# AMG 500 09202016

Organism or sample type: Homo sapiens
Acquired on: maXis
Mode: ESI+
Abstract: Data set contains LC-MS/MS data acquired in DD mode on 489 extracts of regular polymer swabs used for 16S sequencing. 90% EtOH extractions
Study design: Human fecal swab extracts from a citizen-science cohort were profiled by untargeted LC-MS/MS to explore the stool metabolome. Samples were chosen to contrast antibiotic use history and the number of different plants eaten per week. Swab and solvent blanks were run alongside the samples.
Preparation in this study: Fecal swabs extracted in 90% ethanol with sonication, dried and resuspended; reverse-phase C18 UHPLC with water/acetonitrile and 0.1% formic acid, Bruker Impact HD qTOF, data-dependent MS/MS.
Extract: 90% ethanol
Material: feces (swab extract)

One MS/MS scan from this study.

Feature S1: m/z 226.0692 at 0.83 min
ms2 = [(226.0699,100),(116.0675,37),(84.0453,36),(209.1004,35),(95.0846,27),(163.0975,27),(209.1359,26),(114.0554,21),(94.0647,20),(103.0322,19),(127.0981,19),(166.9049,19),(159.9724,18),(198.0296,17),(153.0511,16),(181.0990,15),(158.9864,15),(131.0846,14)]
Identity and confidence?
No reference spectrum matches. No formula scored well. Fragments with one fitting formula: 114.0554 C5H8NO2+, 94.0647 C6H8N+.
